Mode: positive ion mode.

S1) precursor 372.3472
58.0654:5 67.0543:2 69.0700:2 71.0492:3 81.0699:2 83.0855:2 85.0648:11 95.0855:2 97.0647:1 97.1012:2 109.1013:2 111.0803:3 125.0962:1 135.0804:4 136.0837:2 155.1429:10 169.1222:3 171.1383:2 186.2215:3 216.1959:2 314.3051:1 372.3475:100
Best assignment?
Best ion formula, uncertain: C22H46NO3+. RT = 4.7 min.
Peak formulas, by exact mass: 58.0654 C3H8N+; 67.0543 C5H7+; 69.0700 C5H9+; 71.0492 C4H7O+; 81.0699 C6H9+; 83.0855 C6H11+; 85.0648 C5H9O+; 95.0855 C7H11+; 97.0647 C6H9O+; 97.1012 C7H13+; 109.1013 C8H13+; 111.0803 C7H11O+; 125.0962 C8H13O+; 135.0804 C9H11O+; 155.1429 C10H19O+; 169.1222 C10H17O2+; 171.1383 C10H19O2+; 186.2215 C12H28N+; 216.1959 C12H26NO2+; 314.3051 C19H40NO2+ loss of C3H6O; 372.3475 precursor

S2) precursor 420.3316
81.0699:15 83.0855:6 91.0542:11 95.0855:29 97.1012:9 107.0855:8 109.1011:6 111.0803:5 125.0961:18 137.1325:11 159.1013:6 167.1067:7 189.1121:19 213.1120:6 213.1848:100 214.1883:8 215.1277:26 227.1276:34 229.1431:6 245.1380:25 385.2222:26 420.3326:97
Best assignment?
Formula candidates: C22H46NO6+ 0.53. If C22H46NO6+: main product ions: 229.1431 C12H21O4+, 227.1276 C12H19O4+, 215.1277 C11H19O4+, 213.1848 C13H25O2+, 213.1120 C11H17O4+, 189.1121 C9H17O4+, 167.1067 C10H15O2+, 159.1013 C8H15O3+, 137.1325 C10H17+, 125.0961 C8H13O+, 111.0803 C7H11O+, 109.1011 C8H13+, 107.0855 C8H11+, 97.1012 C7H13+, 95.0855 C7H11+, 91.0542 C7H7+, 83.0855 C6H11+, 81.0699 C6H9+. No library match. RT = 4.8 min

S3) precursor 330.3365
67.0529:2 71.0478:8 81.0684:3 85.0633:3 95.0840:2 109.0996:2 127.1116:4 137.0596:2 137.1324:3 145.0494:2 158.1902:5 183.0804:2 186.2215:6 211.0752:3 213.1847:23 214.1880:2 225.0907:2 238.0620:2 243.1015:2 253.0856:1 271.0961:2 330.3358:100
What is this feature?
Best ion formula, uncertain: C20H44NO2+. RT = 4.8 min

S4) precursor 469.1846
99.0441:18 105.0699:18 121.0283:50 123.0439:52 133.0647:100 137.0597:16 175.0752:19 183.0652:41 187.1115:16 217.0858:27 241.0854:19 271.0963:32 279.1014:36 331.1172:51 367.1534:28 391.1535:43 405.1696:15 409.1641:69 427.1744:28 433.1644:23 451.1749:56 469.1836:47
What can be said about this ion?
Losses from the precursor: H2O to 451.1749, 2 H2O to 433.1644, C2H2O to 427.1744, C2H4O2 to 409.1641. Formula candidates: C26H29O8+ 0.74; C18H33N2O10S+ 0.16. If C26H29O8+: fragment formulas: 451.1749 C26H27O7+, 433.1644 C26H25O6+, 427.1744 C24H27O7+, 409.1641 C24H25O6+, 405.1696 C25H25O5+, 391.1535 C24H23O5+, 367.1534 C22H23O5+, 331.1172 C18H19O6+, 279.1014 C18H15O3+, 271.0963 C16H15O4+, 241.0854 C15H13O3+, 217.0858 C13H13O3+, 187.1115 C13H15O+, 183.0652 C9H11O4+, 175.0752 C11H11O2+, 137.0597 C8H9O2+, 133.0647 C9H9O+, 123.0439 C7H7O2+, 121.0283 C7H5O2+, 105.0699 C8H9+, 99.0441 C5H7O2+. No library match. RT = 4.8 min

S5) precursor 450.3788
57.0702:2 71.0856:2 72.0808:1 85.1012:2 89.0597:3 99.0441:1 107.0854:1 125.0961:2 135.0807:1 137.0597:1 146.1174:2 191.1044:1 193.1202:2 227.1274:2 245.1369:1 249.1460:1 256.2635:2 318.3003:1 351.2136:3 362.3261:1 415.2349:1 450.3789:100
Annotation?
Low-mass fragments fit 146.1174 C7H16NO2+, 135.0807 C9H11O+, 125.0961 C8H13O+, 107.0854 C8H11+, 99.0441 C5H7O2+, 89.0597 C4H9O2+, 85.1012 C6H13+, 72.0808 C4H10N+, 71.0856 C5H11+, 57.0702 C4H9+. Commonly read as 89.0597 (polyethylene glycol unit), though other structures fit. No formula scored well. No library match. RT = 5.0 min

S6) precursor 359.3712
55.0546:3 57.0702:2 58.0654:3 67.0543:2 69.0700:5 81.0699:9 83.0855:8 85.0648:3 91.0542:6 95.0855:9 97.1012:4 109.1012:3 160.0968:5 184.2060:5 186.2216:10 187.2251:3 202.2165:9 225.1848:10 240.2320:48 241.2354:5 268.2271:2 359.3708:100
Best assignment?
Low-mass fragments fit 109.1012 C8H13+, 97.1012 C7H13+, 95.0855 C7H11+, 91.0542 C7H7+, 85.0648 C5H9O+, 83.0855 C6H11+, 81.0699 C6H9+, 69.0700 C5H9+, 67.0543 C5H7+, 58.0654 C3H8N+, 55.0546 C4H7+. No formula scored well. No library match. RT = 5.0 min

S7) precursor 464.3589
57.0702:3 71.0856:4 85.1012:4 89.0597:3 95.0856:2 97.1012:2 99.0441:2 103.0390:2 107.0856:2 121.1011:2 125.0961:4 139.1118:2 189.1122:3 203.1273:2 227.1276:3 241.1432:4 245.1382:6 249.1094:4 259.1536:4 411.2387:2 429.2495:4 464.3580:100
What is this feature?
Low-mass fragments fit 139.1118 C9H15O+, 125.0961 C8H13O+, 121.1011 C9H13+, 107.0856 C8H11+, 103.0390 C4H7O3+, 99.0441 C5H7O2+, 97.1012 C7H13+, 95.0856 C7H11+, 89.0597 C4H9O2+, 85.1012 C6H13+, 71.0856 C5H11+, 57.0702 C4H9+. Commonly read as 89.0597 (polyethylene glycol unit), though other structures fit. Formula candidates: C24H50NO7+ 0.25. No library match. RT = 5.0 min

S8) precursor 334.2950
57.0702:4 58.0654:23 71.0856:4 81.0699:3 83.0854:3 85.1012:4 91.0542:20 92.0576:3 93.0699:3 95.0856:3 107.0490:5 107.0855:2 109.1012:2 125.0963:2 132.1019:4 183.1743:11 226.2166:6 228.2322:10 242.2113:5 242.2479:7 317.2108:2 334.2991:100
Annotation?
Formula candidates: C18H40NO4+ 0.79. If C18H40NO4+: fragment formulas: 242.2479 C15H32NO+, 228.2322 C14H30NO+, 183.1743 C12H23O+, 125.0963 C8H13O+, 109.1012 C8H13+, 107.0855 C8H11+, 107.0490 C7H7O+, 95.0856 C7H11+, 93.0699 C7H9+, 91.0542 C7H7+, 85.1012 C6H13+, 83.0854 C6H11+, 81.0699 C6H9+, 71.0856 C5H11+, 57.0702 C4H9+. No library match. RT = 5.1 min

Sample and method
Source given for the study: built environment
Instrument: Q Exactive
Sample metadata: surface location: garbage_can; method: C18 positive ESI Q Exactive Plus; extract: 50% ethanol; material: metal surface swab; setting: research building
Title: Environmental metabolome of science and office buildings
